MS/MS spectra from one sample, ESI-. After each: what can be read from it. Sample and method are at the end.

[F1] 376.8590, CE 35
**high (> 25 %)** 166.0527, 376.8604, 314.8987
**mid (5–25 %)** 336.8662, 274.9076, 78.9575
Likely inorganic or metal-containing ion. Retention time: 1354 s.

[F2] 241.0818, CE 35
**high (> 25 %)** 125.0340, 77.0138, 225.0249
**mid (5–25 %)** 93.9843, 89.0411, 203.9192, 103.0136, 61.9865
Ion formula probably C10H13N2O5-. The spectrum may be mixed. Retention time: 236 s.

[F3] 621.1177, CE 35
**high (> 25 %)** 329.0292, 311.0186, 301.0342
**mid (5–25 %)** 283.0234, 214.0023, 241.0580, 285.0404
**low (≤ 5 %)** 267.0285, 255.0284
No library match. Formula candidates: C26H25N2O16- 0.17. Retention time: 594 s.

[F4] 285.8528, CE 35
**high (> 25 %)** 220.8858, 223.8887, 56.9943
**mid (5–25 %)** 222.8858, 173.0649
Likely inorganic or metal-containing ion. Retention time: 1042 s.

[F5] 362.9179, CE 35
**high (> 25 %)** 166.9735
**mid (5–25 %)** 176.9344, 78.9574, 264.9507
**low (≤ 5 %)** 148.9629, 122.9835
Likely inorganic or metal-containing ion. Retention time: 639 s.

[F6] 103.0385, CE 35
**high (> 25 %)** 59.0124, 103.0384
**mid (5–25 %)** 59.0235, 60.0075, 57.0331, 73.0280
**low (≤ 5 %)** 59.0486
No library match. Formula: undetermined. Losses from the precursor: CH2O to 73.0280, CH2O2 to 57.0331. Retention time: 362 s.

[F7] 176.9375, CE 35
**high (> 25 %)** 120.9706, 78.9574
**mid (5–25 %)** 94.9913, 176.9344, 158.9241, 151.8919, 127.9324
Likely inorganic or metal-containing ion. Retention time: 1090 s.

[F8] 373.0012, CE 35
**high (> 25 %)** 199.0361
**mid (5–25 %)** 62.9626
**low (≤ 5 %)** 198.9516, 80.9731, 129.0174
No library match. Formula: undetermined. Retention time: 362 s.

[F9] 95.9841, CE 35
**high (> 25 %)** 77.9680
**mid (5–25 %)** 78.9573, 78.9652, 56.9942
Likely inorganic or metal-containing ion. Retention time: 1035 s.

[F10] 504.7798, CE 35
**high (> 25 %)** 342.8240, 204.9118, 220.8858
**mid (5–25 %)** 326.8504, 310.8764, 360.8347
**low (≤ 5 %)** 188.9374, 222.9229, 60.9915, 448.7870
Likely inorganic or metal-containing ion. Retention time: 1035 s.

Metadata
Species: Mus musculus
Instrument: Thermo Q Exactive Orbitrap
Preparation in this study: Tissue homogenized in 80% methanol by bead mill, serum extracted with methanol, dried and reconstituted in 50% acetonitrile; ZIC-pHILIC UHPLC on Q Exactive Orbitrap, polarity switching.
Sample metadata: time: embryonic day 15; genotype: Akita diabetic dam; treatment: 13C-glucose infusion of dam for 3 hours; health: diabetic pregnancy (hyperglycemic); material: maternal serum
Study: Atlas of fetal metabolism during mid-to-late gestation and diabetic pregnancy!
